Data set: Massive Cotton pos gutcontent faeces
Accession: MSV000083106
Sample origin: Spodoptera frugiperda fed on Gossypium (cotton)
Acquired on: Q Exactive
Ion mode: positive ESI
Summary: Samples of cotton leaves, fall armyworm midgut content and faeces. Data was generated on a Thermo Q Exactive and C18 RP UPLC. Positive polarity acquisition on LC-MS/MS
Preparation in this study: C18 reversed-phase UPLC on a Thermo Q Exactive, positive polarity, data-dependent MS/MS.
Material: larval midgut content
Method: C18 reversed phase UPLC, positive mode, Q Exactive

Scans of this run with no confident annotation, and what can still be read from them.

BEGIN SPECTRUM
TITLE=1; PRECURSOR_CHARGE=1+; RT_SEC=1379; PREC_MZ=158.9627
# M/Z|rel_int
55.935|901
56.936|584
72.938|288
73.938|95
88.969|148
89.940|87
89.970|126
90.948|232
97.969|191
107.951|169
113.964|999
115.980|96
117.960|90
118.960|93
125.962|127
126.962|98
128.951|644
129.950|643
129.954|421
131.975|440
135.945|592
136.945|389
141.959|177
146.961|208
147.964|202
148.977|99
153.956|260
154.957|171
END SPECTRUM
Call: Likely inorganic or metal-containing ion.

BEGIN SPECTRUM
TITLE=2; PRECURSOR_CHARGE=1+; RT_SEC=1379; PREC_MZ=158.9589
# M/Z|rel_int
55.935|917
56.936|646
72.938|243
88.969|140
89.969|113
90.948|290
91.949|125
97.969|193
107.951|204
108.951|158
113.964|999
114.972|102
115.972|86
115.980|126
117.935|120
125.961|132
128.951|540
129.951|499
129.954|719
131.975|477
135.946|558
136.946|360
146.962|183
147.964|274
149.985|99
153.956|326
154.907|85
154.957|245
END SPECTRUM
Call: Likely inorganic or metal-containing ion.

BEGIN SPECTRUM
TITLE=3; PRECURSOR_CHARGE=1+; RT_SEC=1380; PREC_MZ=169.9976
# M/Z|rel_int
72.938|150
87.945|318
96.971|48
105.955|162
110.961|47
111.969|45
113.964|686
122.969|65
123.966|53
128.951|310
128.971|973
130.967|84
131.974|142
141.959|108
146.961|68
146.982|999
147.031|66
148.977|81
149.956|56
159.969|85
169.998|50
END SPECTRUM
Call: Likely inorganic or metal-containing ion.

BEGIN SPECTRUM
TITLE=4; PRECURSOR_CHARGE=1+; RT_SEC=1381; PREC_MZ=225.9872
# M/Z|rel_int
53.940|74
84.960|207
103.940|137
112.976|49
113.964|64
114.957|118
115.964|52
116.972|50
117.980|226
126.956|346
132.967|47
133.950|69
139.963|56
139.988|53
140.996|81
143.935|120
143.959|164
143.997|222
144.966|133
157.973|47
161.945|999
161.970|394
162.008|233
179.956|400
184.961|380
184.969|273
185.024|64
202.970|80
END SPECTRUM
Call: Likely inorganic or metal-containing ion.

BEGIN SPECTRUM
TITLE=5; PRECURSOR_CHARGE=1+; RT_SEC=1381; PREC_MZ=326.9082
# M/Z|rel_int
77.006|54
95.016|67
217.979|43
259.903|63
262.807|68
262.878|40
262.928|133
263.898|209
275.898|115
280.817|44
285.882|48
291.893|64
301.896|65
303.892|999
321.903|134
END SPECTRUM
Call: Likely inorganic or metal-containing ion.

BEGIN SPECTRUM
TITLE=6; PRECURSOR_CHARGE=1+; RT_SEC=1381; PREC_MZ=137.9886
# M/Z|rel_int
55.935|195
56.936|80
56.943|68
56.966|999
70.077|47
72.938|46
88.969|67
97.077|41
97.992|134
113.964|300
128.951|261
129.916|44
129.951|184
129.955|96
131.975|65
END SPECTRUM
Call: Likely inorganic or metal-containing ion.

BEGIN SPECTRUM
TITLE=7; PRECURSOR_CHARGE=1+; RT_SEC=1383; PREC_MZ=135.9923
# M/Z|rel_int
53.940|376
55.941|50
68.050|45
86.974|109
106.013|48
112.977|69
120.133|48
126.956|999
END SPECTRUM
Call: Likely inorganic or metal-containing ion.

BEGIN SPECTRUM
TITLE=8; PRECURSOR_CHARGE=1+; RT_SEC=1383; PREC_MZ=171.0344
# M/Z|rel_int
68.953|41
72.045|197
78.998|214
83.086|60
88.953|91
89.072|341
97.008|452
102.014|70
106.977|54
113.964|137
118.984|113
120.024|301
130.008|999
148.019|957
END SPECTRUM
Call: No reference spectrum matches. Formula: undetermined.

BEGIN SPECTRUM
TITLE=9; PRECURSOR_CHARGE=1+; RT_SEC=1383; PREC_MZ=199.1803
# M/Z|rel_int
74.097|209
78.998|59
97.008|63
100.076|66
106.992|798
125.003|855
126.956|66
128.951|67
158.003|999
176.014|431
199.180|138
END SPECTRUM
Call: The ion is C11H23N2O+. This scan alone may not settle the call. Much of the strong signal is not assigned to this ion.

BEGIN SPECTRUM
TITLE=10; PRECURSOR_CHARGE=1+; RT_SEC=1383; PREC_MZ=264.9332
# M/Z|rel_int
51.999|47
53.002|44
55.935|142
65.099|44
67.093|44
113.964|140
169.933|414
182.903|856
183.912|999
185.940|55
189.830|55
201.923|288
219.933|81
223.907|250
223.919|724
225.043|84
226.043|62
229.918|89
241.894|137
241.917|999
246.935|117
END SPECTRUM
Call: Likely inorganic or metal-containing ion.

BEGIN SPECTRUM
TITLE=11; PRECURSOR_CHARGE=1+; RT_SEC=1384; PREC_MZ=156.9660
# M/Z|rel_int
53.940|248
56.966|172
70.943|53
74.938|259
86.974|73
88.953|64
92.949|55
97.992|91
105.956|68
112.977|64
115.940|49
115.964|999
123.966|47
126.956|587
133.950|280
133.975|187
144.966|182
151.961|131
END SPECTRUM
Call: Likely inorganic or metal-containing ion.

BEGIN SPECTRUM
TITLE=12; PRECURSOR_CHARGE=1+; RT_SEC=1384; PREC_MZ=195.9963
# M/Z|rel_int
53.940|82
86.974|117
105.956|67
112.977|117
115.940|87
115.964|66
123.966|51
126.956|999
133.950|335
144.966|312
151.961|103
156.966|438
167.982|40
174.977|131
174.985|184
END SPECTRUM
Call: Likely inorganic or metal-containing ion.

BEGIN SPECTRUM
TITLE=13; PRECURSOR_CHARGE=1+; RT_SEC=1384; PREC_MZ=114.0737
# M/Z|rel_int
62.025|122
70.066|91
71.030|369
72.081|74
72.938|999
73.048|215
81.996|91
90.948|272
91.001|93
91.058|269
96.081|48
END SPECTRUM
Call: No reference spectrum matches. Formula: undetermined.

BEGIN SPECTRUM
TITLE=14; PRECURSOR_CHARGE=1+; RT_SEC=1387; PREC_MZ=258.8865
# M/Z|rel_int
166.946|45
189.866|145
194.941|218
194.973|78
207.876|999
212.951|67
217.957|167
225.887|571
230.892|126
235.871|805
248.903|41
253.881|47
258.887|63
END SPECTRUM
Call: Probably not a sample metabolite as such: iron adduct ion, Fe2C4H5NO5+.

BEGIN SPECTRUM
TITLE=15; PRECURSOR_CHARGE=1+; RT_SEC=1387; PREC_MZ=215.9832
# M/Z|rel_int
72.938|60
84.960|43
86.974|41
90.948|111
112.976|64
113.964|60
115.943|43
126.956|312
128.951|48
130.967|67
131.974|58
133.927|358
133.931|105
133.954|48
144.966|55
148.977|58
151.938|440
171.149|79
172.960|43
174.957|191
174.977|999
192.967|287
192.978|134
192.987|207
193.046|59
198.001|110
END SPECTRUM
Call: Likely inorganic or metal-containing ion.

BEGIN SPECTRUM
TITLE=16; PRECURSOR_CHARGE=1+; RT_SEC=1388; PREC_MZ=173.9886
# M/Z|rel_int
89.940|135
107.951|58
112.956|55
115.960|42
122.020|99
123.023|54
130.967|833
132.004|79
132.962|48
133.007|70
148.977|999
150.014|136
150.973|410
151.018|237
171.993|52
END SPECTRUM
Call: Likely inorganic or metal-containing ion.

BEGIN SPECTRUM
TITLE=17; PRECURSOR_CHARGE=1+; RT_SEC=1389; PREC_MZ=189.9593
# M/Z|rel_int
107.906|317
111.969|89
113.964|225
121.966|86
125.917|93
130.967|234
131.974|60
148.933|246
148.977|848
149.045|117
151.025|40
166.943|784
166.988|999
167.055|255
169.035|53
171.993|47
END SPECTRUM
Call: Likely inorganic or metal-containing ion.

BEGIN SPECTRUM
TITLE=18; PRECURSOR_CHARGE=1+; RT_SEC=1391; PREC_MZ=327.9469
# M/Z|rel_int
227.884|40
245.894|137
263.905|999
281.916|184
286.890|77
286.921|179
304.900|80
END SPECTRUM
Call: Likely inorganic or metal-containing ion.

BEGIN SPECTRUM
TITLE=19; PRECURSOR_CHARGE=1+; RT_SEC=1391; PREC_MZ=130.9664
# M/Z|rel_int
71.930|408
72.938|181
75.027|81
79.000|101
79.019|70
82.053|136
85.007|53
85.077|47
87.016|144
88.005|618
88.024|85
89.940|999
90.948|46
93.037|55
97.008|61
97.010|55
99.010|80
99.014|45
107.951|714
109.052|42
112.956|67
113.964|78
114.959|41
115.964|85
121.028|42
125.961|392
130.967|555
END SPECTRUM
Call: Likely inorganic or metal-containing ion.
